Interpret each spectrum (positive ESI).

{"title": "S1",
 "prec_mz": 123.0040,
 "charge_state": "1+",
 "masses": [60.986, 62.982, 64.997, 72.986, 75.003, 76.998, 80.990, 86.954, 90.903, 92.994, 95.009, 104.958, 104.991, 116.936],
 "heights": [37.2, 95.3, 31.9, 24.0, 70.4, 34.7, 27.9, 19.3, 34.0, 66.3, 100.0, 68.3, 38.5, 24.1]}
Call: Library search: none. No formula scored well. Losses from the precursor: CO to 95.009, CH2O2 to 76.998, C2H4O2 to 62.982. RT = 0.3 min

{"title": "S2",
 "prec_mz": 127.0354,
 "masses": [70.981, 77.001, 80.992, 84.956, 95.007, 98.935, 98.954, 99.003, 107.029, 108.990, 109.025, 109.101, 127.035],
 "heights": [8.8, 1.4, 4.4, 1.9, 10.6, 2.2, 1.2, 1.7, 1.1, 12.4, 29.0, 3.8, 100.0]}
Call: Reads as magnesium adduct ion (MgC3H7N2O2+). A better scan would help confirm this. RT = 0.1 min

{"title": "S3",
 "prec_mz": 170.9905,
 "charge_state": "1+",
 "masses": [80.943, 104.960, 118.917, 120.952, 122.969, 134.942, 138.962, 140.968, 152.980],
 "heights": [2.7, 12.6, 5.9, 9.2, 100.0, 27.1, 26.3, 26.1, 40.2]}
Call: Reads as inorganic or metal-containing ion. RT = 0.6 min

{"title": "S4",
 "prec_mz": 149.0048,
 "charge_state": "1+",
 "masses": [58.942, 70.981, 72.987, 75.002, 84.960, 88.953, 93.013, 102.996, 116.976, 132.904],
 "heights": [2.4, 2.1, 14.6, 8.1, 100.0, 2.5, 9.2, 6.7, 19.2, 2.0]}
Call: Reads as inorganic or metal-containing ion. RT = 0.1 min

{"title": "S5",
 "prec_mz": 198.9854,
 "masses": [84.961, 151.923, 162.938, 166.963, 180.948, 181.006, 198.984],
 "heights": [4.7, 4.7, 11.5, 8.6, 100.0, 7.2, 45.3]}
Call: Reads as inorganic or metal-containing ion. RT = 0.3 min

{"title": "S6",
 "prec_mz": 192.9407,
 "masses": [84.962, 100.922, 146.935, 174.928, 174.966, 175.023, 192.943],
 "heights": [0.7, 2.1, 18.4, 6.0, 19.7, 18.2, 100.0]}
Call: Reads as inorganic or metal-containing ion. RT = 0.7 min

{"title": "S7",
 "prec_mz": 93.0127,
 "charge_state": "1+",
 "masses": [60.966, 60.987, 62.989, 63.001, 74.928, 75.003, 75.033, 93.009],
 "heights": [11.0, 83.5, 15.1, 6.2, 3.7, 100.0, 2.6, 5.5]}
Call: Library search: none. No formula scored well. Losses from the precursor: H2O to 75.003, CH4O to 60.987. RT = 0.1 min

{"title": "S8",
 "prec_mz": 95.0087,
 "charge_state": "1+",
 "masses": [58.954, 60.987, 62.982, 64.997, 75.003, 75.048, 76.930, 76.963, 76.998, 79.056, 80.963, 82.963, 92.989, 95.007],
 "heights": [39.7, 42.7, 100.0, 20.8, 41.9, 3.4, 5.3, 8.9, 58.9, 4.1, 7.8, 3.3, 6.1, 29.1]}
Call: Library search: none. No formula scored well. Losses from the precursor: H2O to 76.998, HF to 75.003, CH2O to 64.997, CH4O to 62.982. RT = 0.1 min

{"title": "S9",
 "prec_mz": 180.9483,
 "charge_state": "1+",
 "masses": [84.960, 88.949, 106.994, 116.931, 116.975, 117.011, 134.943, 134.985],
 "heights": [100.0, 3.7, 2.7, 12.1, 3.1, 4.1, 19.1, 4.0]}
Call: Reads as inorganic or metal-containing ion. RT = 0.6 min

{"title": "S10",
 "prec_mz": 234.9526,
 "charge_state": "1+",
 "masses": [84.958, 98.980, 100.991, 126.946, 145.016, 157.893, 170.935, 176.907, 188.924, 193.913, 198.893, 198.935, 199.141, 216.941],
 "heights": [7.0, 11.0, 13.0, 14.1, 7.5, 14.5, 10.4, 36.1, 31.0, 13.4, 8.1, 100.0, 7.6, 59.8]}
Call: Reads as inorganic or metal-containing ion. A better scan would help confirm this. RT = 0.4 min

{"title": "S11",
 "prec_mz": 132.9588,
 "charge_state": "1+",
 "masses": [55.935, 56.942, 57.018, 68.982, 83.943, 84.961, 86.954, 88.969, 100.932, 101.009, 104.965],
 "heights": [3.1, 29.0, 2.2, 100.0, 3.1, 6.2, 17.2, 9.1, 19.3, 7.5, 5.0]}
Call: Reads as inorganic or metal-containing ion. RT = 0.6 min

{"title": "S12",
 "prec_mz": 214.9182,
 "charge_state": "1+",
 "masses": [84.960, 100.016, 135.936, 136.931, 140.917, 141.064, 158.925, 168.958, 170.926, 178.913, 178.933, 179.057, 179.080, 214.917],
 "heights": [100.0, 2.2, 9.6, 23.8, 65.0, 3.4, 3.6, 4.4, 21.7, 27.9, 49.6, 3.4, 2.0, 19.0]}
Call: Reads as inorganic or metal-containing ion. RT = 0.6 min

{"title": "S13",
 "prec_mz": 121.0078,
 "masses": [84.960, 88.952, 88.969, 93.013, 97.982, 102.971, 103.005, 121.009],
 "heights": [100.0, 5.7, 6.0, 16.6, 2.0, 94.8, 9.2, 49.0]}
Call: Reads as inorganic or metal-containing ion. RT = 0.6 min

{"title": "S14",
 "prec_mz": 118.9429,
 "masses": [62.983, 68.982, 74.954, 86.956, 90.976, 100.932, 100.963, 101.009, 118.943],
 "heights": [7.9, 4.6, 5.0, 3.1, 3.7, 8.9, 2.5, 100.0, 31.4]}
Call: Reads as inorganic or metal-containing ion. RT = 0.2 min

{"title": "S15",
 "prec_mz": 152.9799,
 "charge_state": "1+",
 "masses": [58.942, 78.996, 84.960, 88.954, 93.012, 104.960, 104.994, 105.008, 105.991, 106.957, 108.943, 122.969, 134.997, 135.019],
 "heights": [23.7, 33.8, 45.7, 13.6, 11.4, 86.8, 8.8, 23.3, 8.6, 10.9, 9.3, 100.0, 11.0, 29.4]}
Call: Reads as inorganic or metal-containing ion. RT = 0.3 min

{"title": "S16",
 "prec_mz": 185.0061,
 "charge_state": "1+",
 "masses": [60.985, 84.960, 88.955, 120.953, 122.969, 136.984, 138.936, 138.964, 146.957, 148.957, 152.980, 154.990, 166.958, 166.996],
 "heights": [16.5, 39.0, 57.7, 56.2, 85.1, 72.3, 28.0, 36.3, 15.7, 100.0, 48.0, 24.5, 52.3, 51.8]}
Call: Reads as inorganic or metal-containing ion. RT = 0.2 min

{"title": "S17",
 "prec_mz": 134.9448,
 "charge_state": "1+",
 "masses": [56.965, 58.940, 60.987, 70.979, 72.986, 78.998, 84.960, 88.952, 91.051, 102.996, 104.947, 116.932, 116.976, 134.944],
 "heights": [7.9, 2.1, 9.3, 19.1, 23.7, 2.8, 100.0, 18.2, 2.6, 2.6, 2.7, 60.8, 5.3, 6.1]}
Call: Reads as inorganic or metal-containing ion. RT = 0.1 min

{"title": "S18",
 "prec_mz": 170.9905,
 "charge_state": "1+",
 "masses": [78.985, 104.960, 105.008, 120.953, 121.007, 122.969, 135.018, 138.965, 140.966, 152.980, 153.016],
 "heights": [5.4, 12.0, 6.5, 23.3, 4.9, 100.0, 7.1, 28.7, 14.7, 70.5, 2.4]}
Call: Reads as inorganic or metal-containing ion. RT = 0.1 min

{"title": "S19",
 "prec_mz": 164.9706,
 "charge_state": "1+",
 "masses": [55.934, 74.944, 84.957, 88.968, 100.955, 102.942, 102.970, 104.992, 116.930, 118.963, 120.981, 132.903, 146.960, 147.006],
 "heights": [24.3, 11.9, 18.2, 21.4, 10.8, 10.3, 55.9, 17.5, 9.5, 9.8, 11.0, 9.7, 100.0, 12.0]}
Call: Reads as inorganic or metal-containing ion. A better scan would help confirm this. RT = 0.6 min

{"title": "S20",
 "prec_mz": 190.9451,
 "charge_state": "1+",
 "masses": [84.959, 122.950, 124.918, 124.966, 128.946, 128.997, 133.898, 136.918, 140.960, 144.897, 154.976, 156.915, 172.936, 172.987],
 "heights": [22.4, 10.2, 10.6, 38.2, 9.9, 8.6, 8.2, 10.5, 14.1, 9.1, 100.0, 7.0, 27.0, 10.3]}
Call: Reads as inorganic or metal-containing ion. RT = 0.3 min

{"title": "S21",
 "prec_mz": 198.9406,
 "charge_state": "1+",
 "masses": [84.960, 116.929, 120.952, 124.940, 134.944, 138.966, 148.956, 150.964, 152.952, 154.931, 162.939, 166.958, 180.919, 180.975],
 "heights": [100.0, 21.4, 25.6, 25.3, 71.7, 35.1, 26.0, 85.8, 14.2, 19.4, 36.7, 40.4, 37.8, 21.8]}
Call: Reads as inorganic or metal-containing ion. RT = 0.4 min

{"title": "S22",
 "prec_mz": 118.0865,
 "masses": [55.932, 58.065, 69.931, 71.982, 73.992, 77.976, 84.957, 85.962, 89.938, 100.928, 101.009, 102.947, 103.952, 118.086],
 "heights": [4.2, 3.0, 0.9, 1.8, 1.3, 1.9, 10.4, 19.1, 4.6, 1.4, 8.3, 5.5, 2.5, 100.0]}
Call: Tentative composition C5H12NO2+. RT = 0.1 min

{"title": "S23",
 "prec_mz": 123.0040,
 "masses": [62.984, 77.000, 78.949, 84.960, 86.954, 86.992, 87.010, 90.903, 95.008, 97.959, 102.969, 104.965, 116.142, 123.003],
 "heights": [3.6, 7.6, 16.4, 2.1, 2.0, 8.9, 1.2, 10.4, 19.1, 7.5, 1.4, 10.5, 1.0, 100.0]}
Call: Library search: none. No formula scored well. Losses from the precursor: CO to 95.008. RT = 0.8 min

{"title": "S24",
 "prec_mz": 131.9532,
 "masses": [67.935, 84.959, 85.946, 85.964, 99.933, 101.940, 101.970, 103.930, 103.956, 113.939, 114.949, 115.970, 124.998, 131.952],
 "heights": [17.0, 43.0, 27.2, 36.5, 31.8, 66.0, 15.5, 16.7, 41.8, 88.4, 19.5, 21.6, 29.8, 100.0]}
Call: Reads as inorganic or metal-containing ion. RT = 0.3 min

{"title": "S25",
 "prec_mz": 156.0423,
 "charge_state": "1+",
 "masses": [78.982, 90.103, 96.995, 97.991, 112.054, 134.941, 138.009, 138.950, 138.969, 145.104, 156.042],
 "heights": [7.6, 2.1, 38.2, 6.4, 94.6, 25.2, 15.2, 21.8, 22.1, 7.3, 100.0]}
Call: Tentative composition C5H11KNO2+. Another ion of the same compound would help confirm this. RT = 0.7 min

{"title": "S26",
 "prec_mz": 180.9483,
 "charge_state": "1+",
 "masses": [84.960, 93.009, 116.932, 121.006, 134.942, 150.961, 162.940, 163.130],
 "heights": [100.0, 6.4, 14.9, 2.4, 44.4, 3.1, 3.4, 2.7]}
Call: Reads as inorganic or metal-containing ion. RT = 0.1 min

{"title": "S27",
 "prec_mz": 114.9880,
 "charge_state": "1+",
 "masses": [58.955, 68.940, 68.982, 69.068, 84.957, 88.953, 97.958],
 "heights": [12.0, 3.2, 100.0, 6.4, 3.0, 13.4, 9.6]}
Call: Reads as inorganic or metal-containing ion. RT = 0.1 min

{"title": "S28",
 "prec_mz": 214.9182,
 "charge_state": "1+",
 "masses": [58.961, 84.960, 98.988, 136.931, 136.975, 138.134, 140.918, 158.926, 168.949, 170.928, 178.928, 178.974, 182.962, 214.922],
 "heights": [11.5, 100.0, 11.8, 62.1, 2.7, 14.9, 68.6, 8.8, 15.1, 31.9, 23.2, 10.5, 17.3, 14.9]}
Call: Reads as inorganic or metal-containing ion. RT = 0.1 min

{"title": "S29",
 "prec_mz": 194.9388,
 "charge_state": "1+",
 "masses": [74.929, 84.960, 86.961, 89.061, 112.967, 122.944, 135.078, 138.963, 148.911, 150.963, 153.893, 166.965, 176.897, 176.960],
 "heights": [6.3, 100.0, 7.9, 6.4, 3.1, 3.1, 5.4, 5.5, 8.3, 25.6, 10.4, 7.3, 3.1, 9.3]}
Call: Reads as inorganic or metal-containing ion. RT = 0.2 min

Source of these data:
Organism or sample type: Mus musculus
Acquired on: 6545 Q-TOF LC/MS
Extract: chloroform-methanol-water (1:3:1)
Latitude and longitude as deposited: 40.00 N, 83.02 W
Health: ARDS
Material: bronchoalveolar lavage fluid
Treatment: ARDS, sham treatment
Study: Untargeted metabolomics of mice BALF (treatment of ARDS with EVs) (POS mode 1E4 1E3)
